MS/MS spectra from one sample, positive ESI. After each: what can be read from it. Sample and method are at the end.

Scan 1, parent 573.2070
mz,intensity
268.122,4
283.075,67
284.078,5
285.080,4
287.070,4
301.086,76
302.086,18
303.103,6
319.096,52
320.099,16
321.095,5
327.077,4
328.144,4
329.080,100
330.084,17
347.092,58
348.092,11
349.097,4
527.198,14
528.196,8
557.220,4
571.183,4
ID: Precursor loses CH2O2 to 527.198. Tentative formulas, best first: C28H33N2O11+, score 0.11. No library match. RT = 3.8 min

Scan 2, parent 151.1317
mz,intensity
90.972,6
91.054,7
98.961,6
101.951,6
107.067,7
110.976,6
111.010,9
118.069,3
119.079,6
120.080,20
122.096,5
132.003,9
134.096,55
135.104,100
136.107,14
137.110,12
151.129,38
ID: Ion formula C10H16N+; adduct and structure open. What was isolated is the M+1 isotope of that ion. RT = 4.7 min

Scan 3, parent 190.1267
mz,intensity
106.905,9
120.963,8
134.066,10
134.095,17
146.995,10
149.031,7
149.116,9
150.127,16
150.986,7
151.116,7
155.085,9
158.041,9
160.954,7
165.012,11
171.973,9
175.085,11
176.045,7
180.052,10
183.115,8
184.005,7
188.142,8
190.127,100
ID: Best ion formula, uncertain: C9H20NOS+. This scan alone may not settle the call. RT = 5.4 min

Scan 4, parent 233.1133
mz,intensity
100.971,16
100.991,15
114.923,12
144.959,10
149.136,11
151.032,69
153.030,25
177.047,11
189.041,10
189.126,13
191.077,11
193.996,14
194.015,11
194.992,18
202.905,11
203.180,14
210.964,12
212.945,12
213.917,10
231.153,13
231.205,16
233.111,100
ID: Ion formula C13H17N2S+; adduct and structure open. This scan alone may not settle the call. Much of the strong signal is not assigned to this ion. RT = 5.5 min

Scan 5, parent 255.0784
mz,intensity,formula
113.967,16,
153.075,13,
154.063,23,C11H8N+ loss of C3H3NO3
155.074,13,
174.975,14,
180.820,14,
181.077,94,C12H9N2+ loss of C2H2O3
182.066,16,
194.001,13,
199.928,14,
209.070,56,C13H9N2O+ loss of CH2O2
210.071,13,
223.954,16,
226.845,13,
227.079,77,C13H11N2O2+ loss of CO
236.161,13,
237.063,62,C14H9N2O2+ loss of H2O
238.062,13,
240.085,14,
242.962,14,
253.180,13,
255.078,100,C14H11N2O3+ precursor
ID: C14H11N2O3+; most likely C14H10N2O3 as [M+H]+. No structure assigned. RT = 6.0 min

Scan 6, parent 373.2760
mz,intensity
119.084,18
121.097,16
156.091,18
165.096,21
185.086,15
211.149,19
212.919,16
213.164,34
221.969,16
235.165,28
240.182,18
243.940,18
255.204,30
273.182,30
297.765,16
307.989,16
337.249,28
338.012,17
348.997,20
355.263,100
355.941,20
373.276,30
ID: Best ion formula, uncertain: C24H37O3+. Much of the strong signal is not assigned to this ion. RT = 7.1 min

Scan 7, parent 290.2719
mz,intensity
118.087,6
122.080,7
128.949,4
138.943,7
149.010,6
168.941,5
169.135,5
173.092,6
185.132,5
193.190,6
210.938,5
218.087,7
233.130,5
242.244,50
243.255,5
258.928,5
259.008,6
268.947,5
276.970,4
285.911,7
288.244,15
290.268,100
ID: Best ion formula, uncertain: C16H36NO3+. This scan alone may not settle the call. RT = 7.2 min

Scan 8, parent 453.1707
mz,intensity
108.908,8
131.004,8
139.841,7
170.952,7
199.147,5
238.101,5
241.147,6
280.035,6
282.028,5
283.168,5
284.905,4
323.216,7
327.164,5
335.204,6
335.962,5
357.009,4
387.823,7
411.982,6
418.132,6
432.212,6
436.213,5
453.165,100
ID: Best ion formula, uncertain: C24H30KO6+. This ion alone may not settle the call. RT = 8.0 min

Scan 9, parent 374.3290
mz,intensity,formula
119.082,10,
201.174,11,
220.933,8,
234.914,11,
239.155,10,
255.232,100,C16H31O2+ loss of C5H13NO2
256.226,9,C15H30NO2+ loss of C6H14O2
256.238,8,
257.237,8,
266.973,8,
297.010,8,
300.136,9,
303.022,9,
310.937,8,
311.949,9,
316.786,10,
339.873,10,
348.996,10,
350.019,15,
364.922,9,
367.176,10,
374.324,80,C21H44NO4+ precursor
ID: Best ion formula, uncertain: C21H44NO4+. RT = 8.5 min

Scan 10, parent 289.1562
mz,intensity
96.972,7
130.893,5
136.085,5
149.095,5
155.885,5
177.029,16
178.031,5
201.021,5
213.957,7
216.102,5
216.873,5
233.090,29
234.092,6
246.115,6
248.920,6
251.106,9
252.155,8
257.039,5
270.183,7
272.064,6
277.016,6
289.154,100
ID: Best ion formula, uncertain: C12H27NaO4P+. This scan alone may not settle the call. RT = 8.9 min

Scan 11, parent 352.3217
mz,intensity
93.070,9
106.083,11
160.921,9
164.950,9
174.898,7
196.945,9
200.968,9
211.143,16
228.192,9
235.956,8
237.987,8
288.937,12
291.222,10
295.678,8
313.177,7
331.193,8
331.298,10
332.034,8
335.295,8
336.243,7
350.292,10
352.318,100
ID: Best ion formula, uncertain: C20H43NNaO2+. This ion alone may not settle the call. RT = 9.1 min

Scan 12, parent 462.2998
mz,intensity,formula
98.985,3,H4O4P+
136.932,3,
146.003,3,
286.146,3,
339.286,5,C21H39O3+ loss of C2H6NO3P
340.284,3,C20H38NO3+ loss of C3H7O3P
365.147,3,
398.874,3,
401.237,14,
402.239,5,
403.172,3,
403.874,3,
418.210,5,
419.252,38,C21H40O6P+ loss of C2H5N
420.254,8,
440.346,3,
444.284,3,C23H43NO5P+ loss of H2O
447.176,3,
453.219,3,
459.359,4,
460.362,7,
462.296,100,C23H45NO6P+ precursor
ID: Best ion formula, uncertain: C23H45NO6P+. RT = 9.3 min

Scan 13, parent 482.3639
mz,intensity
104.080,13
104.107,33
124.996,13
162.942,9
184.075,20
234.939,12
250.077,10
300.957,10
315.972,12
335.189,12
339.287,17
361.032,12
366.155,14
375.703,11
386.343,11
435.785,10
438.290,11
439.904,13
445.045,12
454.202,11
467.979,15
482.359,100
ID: Fragments with one fitting formula: 104.107 C5H14NO+, 104.080 C3H10N3O+. Formula: undetermined. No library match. RT = 9.4 min

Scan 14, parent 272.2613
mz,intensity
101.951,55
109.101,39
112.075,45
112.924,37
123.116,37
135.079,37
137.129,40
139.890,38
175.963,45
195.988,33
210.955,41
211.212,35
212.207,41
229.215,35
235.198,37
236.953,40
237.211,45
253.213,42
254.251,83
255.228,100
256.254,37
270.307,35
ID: Best ion formula, uncertain: C16H34NO2+. RT = 9.4 min

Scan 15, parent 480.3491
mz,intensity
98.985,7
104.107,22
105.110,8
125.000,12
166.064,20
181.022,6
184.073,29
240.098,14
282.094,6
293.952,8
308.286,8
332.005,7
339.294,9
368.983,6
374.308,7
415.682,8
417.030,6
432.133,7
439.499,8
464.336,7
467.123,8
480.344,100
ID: Tentatively the lipid LPC O-16:1 (C24H50NO6P, [M+H]+). RT = 9.4 min

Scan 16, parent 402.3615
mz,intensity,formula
109.103,3,
283.263,100,C18H35O2+ loss of C5H13NO2
284.266,15,
402.358,89,C23H48NO4+ precursor
ID: Tentatively 2-hexadecanoyloxyethyl-bis(2-hydroxyethyl)-methylazanium, CCCCCCCCCCCCCCCC(=O)OCC[N+](C)(CCO)CCO or a related isomer (C23H48NO4, [M]+). This scan alone may not settle the call. RT = 9.5 min.
Chance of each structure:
2-hexadecanoyloxyethyl-bis(2-hydroxyethyl)-methylazanium, CCCCCCCCCCCCCCCC(=O)OCC[N+](C)(CCO)CCO as [M]+ 0.64
2-[2-[2-(methylamino)ethoxy]ethoxy]ethyl hexadecanoate, CCCCCCCCCCCCCCCC(=O)OCCOCCOCCNC as [M+H]+ 0.03
other 0.33

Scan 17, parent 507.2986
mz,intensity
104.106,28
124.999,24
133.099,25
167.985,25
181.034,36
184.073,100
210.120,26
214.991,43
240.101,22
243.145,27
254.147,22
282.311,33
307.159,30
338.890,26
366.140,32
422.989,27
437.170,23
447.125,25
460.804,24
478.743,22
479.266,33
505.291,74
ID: Precursor loses C2H4 to 479.266. Fragments with one fitting formula: 104.106 C5H14NO+. Formula: undetermined. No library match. RT = 9.7 min

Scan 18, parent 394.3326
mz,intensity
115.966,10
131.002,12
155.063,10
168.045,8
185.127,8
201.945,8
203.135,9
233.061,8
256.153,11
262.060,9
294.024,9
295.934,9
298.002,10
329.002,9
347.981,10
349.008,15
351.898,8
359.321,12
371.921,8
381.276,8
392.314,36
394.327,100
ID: Best ion formula, uncertain: C22H45NNaO3+. This ion alone may not settle the call. RT = 9.7 min

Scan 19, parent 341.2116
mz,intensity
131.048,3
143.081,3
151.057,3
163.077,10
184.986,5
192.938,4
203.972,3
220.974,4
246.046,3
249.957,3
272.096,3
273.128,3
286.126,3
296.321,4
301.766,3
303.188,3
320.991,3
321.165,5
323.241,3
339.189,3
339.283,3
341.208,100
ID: Best ion formula, uncertain: C22H29O3+. This scan alone may not settle the call. RT = 9.7 min

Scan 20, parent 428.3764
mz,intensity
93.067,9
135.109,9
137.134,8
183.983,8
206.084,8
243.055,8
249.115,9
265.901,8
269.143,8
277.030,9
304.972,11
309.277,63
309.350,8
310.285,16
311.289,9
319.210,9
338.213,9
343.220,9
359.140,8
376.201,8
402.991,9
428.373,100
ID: Best ion formula, uncertain: C25H50NO4+. RT = 9.8 min

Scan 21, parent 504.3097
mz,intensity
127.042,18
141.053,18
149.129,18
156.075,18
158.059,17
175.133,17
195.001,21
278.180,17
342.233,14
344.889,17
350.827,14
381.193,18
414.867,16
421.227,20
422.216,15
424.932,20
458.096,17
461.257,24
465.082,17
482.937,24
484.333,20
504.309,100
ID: Best ion formula, uncertain: C23H48NNaO7P+. This scan alone may not settle the call. RT = 10.1 min

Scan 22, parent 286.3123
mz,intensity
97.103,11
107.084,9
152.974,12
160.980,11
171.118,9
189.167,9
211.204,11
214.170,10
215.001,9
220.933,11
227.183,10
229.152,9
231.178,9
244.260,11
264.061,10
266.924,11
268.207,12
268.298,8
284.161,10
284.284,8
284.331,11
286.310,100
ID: Best ion formula, uncertain: C18H40NO+. This scan alone may not settle the call. RT = 10.2 min

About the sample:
Source given for the study: mixed oral bacterial isolates
MS platform: maXis
Material: biofilm extract
Medium: SHI medium with sucrose
Project: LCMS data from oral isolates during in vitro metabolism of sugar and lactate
Keywords: oral bacteria
